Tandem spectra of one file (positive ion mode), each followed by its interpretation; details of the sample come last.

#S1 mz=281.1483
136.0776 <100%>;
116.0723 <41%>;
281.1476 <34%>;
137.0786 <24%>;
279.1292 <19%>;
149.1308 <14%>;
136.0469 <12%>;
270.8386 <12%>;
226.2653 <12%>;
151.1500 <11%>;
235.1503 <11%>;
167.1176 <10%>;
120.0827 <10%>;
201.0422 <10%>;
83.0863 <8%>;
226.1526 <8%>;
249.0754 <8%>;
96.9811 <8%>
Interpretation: The ion is C14H21N2O4+. This scan alone may not settle the call. Some main peaks are unassigned, so the spectrum may be mixed. Eluted at 0.8 min.

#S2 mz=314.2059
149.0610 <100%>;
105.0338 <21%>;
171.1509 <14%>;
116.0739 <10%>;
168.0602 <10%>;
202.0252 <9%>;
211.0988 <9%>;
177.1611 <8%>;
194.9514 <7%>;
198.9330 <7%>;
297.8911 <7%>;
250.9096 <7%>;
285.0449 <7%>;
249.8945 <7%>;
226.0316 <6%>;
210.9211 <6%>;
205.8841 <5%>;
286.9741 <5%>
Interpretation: Best ion formula, uncertain: C15H28N3O4+. This spectrum alone may not be enough to confirm it. Confidence 0.64. Eluted at 1.3 min.
Peak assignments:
177.1611 = C8H21N2O2+
171.1509 = C9H19N2O+
149.0610 = C9H9O2+
105.0338 = C7H5O+
Possible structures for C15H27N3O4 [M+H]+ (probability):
15% Val-Val-Pro, CC(C)C(N)C(=O)NC(C(=O)N1CCCC1C(=O)O)C(C)C
85% something else

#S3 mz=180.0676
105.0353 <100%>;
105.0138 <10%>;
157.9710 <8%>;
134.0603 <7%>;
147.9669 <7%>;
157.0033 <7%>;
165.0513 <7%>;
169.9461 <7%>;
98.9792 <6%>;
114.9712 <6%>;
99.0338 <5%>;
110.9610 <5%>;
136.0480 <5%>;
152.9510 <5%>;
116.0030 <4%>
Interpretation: Best ion formula, uncertain: C6H14NO3S+. Another ion of the same compound would help confirm this. Some main peaks are unassigned, so the spectrum may be mixed. Eluted at 1.5 min.

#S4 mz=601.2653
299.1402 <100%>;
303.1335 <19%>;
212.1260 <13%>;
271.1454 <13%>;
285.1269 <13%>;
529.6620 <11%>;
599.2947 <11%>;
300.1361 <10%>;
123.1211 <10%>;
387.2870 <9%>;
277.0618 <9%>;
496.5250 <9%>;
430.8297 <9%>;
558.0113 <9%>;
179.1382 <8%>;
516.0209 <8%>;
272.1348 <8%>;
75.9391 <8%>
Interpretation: Best ion formula, uncertain: C33H37N4O7+. Likely class: Tetrapyrroles and derivatives. Confidence 0.65. Eluted at 4.5 min.
Peak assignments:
303.1335 = C16H19N2O4+
300.1361 = C16H18N3O3+
299.1402 = C17H19N2O3+
285.1269 = C21H17O+
277.0618 = C16H9N2O3+
271.1454 = C16H19N2O2+
212.1260 = C6H18N3O5+
179.1382 = C7H19N2O3+

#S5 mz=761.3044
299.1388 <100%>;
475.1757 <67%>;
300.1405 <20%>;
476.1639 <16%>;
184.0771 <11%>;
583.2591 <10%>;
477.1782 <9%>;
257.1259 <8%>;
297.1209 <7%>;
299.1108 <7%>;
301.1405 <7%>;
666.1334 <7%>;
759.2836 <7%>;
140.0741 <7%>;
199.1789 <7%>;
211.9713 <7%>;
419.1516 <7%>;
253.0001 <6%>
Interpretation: Likely formula C39H44N4O12 ([M+H]+, ion C39H45N4O12+). This scan alone may not settle the call. Confidence 0.72. Eluted at 5.6 min.
Peak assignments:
299.1388 = C17H19N2O3+
257.1259 = C10H17N4O4+
184.0771 = C12H10NO+
Possible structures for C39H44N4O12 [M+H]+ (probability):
16% Bilirubin glucuronide, C=CC1=C(C)C(=Cc2[nH]c(Cc3[nH]c(C=C4NC(=O)C(C)=C4C=C)c(C)c3CCC(=O)O)c(CCC(=O)OC3OC(C(=O)O)C(O)C(O)C3O)c2C)NC1=O
9% mono(glucosyluronic acid)bilirubin, C=CC1=C(C)C(=Cc2[nH]c(Cc3[nH]c(C=C4NC(=O)C(C)=C4C=C)c(C)c3CCC(=O)OC3OC(C(=O)O)C(O)C(O)C3O)c(CCC(=O)O)c2C)NC1=O
4% C=CC1=C(C)C(=Cc2[nH]c(Cc3[nH]c(C=C4NC(=O)C(C)=C4C=C)c(C)c3CCC(=O)O)c(CCC(=O)OC3C(O)OC(C(=O)O)C(O)C3O)c2C)NC1=O
4% C=CC1=C(C)C(=CC2=NC(Cc3[nH]c(C=C4NC(=O)C(C)=C4C=C)c(C)c3CCC(=O)OC3OC(C(=O)O)C(O)C(O)C3O)C(CCC(=O)O)=C2C)NC1=O
67% something else

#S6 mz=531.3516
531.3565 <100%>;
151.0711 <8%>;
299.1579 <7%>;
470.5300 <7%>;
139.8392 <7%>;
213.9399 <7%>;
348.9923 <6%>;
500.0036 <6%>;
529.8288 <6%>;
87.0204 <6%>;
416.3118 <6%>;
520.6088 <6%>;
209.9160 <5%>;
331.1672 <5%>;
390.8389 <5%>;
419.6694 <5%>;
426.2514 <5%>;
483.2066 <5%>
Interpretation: The ion is C26H52NaO9+. Another ion of the same compound would help confirm this. Eluted at 6.2 min.

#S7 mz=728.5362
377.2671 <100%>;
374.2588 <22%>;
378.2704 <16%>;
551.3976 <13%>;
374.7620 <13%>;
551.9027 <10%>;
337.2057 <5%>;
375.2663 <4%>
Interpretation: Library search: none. Formula candidates: C37H80NO8P2+ (84% of fragment height). Eluted at 6.8 min.

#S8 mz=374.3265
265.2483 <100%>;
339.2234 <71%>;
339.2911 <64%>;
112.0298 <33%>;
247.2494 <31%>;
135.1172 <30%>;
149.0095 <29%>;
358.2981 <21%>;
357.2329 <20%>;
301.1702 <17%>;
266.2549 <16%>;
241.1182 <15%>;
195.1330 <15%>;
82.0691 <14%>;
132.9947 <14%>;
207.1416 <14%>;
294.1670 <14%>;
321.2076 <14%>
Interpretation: Best ion formula, uncertain: C21H44NO4+. Some main peaks are unassigned, so the spectrum may be mixed. Eluted at 7.2 min.

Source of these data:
Organism or sample type: Homo sapiens
Instrument: impact
This injection: material: feces; extract: ethanol-water (9:1); clinical group: healthy; time: day 18; method: C18 reverse phase, ESI positive, Maxis Impact HD
Study: Malawi Legume Study
Repository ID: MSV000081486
